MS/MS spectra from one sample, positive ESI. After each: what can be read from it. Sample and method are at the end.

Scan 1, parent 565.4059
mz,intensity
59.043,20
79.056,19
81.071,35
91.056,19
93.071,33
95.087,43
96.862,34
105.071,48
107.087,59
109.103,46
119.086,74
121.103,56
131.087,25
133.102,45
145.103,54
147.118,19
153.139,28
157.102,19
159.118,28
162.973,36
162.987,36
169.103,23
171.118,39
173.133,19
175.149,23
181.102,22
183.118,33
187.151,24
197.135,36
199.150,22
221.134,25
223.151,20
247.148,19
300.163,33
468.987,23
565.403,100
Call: Small ions: 173.133 C13H17+, 171.118 C13H15+, 169.103 C13H13+, 159.118 C12H15+, 157.102 C12H13+, 153.139 C9H17N2+, 147.118 C11H15+, 145.103 C11H13+, 133.102 C10H13+, 131.087 C10H11+, 119.086 C9H11+, 109.103 C8H13+, 107.087 C8H11+, 105.071 C8H9+, 93.071 C7H9+.

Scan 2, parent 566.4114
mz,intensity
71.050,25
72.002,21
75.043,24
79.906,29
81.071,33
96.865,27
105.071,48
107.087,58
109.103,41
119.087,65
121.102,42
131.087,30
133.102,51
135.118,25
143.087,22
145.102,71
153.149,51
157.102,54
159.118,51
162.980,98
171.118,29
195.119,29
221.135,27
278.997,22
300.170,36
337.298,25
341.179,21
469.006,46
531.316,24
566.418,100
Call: Small ions: 171.118 C13H15+, 159.118 C12H15+, 157.102 C12H13+, 145.102 C11H13+, 143.087 C11H11+, 135.118 C10H15+, 133.102 C10H13+, 131.087 C10H11+, 121.102 C9H13+, 119.087 C9H11+, 105.071 C8H9+.

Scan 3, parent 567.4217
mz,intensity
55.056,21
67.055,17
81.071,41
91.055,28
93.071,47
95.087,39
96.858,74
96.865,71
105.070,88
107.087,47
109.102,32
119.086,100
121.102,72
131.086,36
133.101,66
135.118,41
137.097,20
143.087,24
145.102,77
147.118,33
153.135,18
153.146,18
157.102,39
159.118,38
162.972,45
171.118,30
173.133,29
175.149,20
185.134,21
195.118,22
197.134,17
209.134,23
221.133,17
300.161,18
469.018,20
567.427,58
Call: Small ions: 173.133 C13H17+, 171.118 C13H15+, 159.118 C12H15+, 157.102 C12H13+, 147.118 C11H15+, 145.102 C11H13+, 143.087 C11H11+, 137.097 C9H13O+, 135.118 C10H15+, 133.101 C10H13+, 131.086 C10H11+, 121.102 C9H13+, 119.086 C9H11+, 109.102 C8H13+, 107.087 C8H11+, 105.070 C8H9+, 93.071 C7H9+, 91.055 C7H7+, 67.055 C5H7+. Commonly read as 91.055 (benzyl or tropylium), though other structures fit. Candidate ion formulas, none certain: C40H55O2+ (score 0.12, explains 74%).

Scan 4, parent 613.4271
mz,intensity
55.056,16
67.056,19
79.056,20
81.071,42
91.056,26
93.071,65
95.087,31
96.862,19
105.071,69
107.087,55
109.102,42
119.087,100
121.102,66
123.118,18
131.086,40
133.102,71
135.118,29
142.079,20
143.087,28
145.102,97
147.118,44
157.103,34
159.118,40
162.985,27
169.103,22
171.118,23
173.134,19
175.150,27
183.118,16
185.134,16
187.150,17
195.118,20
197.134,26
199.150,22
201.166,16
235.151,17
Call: Ion formula probably C41H57O4+.
Annotated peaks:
- 67.056 C5H7+
- 79.056 C6H7+
- 81.071 C6H9+
- 91.056 C7H7+
- 93.071 C7H9+
- 95.087 C7H11+
- 105.071 C8H9+
- 107.087 C8H11+
- 109.102 C8H13+
- 119.087 C9H11+
- 121.102 C9H13+
- 123.118 C9H15+
- 131.086 C10H11+
- 133.102 C10H13+
- 135.118 C10H15+
- 142.079 C11H10+•
- 143.087 C11H11+
- 145.102 C11H13+
- 147.118 C11H15+
- 157.103 C12H13+
- 159.118 C12H15+
- 169.103 C13H13+
- 171.118 C13H15+
- 173.134 C13H17+
- 175.150 C13H19+
- 183.118 C14H15+
- 185.134 C14H17+
- 187.150 C14H19+
- 195.118 C15H15+
- 197.134 C15H17+
- 199.150 C15H19+
- 201.166 C15H21+

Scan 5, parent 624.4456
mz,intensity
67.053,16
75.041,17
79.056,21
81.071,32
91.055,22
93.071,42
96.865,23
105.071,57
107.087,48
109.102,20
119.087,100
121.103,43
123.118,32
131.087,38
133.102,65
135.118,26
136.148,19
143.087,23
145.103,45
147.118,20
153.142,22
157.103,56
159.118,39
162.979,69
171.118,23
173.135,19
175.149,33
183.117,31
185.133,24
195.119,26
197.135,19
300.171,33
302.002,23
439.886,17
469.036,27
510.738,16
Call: Ion formula probably C42H58NO3+.
Annotated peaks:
- 91.055 C7H7+
- 93.071 C7H9+
- 105.071 C8H9+
- 107.087 C8H11+
- 109.102 C8H13+
- 119.087 C9H11+
- 121.103 C9H13+
- 123.118 C9H15+
- 131.087 C10H11+
- 133.102 C10H13+
- 135.118 C10H15+
- 143.087 C11H11+
- 145.103 C11H13+
- 147.118 C11H15+
- 157.103 C12H13+
- 159.118 C12H15+
- 171.118 C13H15+
- 175.149 C13H19+
- 183.117 C14H15+
- 185.133 C14H17+
- 195.119 C15H15+

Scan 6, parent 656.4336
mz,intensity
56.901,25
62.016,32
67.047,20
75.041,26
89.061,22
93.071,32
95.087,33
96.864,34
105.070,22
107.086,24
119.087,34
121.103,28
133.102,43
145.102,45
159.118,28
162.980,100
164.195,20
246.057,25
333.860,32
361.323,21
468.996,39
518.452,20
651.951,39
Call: Small ions: 159.118 C12H15+, 145.102 C11H13+, 133.102 C10H13+, 121.103 C9H13+, 119.087 C9H11+, 107.086 C8H11+, 105.070 C8H9+, 95.087 C7H11+, 93.071 C7H9+.

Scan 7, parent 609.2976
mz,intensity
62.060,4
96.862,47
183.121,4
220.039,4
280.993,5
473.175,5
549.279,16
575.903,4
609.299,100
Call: Losses from the precursor: C2H4O2 to 549.279. Small ions: 62.060 C2H8NO+.

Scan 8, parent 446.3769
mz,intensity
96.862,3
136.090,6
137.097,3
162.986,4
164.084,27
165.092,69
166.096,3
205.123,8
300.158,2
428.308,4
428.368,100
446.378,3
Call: Losses from the precursor: H2O to 428.368. Candidate ion formulas, none certain: C25H53NO3P+ (score 0.16, explains 69%).

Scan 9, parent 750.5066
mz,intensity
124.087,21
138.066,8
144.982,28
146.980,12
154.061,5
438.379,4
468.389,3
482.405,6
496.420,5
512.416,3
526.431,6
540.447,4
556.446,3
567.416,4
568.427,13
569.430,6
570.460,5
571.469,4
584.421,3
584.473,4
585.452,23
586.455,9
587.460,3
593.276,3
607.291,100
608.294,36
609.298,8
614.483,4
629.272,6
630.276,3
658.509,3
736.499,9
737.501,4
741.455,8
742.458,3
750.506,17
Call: Ion formula probably C42H73NO8P+. This scan alone may not settle the call. Much of the strong signal is not assigned to this ion.

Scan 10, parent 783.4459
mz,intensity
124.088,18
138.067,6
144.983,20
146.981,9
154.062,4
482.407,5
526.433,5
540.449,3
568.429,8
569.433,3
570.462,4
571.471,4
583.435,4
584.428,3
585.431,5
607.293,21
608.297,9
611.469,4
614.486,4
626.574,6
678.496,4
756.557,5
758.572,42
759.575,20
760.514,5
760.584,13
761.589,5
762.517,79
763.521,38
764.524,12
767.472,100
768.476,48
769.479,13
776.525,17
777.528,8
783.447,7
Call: Small ions: 138.067 C6H8N3O+, 124.088 C6H10N3+.

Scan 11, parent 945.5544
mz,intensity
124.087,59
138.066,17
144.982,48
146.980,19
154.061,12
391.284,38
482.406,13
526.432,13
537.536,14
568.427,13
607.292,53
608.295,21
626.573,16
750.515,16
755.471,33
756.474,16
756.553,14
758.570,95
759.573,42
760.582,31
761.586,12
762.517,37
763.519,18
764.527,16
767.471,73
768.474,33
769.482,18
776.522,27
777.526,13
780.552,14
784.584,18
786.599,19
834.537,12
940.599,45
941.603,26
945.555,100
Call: Small ions: 154.061 C6H8N3O2+, 138.066 C6H8N3O+, 124.087 C6H10N3+.

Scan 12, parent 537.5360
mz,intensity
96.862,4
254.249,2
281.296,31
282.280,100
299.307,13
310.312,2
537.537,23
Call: [M+H]+ of C34H68N2O2; probably N-[2-(hexadecanoylamino)ethyl]hexadecanamide, CCCCCCCCCCCCCCCC(=O)NCCNC(=O)CCCCCCCCCCCCCCC or a near isomer. Class: Fatty Acyls.
Annotated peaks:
- 281.296 C18H37N2+
- 282.280 C18H36NO+
- 299.307 C18H39N2O+
- 537.537 C34H69N2O2+ (precursor)
Chance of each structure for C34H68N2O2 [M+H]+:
- 0.73 N-[2-(hexadecanoylamino)ethyl]hexadecanamide, CCCCCCCCCCCCCCCC(=O)NCCNC(=O)CCCCCCCCCCCCCCC
- 0.04 2-hexyl-N-[2-(2-hexyldecanoylamino)ethyl]decanamide, CCCCCCCCC(CCCCCC)C(=O)NCCNC(=O)C(CCCCCC)CCCCCCCC
- 0.23 none of these

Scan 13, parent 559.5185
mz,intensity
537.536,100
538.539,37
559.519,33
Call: The ion is C34H68N2NaO2+. Another ion of the same compound would help confirm this. Much of the strong signal is not assigned to this ion.

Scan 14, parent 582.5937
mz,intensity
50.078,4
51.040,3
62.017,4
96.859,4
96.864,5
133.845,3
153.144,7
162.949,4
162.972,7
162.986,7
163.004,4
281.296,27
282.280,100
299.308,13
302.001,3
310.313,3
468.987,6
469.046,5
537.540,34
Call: Losses from the precursor: C2H7N to 537.540. Candidate ion formulas, none certain: C36H76N3O2+ (score 0.12, explains 47%).

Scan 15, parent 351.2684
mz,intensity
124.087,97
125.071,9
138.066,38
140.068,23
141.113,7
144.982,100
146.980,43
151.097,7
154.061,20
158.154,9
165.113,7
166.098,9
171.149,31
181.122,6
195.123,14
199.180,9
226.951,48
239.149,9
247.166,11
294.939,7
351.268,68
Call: Ion formula probably C25H35O+. This scan alone may not settle the call. Much of the strong signal is not assigned to this ion.

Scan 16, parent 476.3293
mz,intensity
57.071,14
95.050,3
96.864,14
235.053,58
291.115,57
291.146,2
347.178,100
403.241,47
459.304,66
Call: Ion formula probably C28H47NO3P+.
Annotated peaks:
- 57.071 C4H9+
- 235.053 C12H12O3P+
- 291.115 C16H20O3P+
- 347.178 C20H28O3P+
- 403.241 C24H36O3P+ (C4H11N lost)
- 459.304 C28H44O3P+ (NH3 lost)
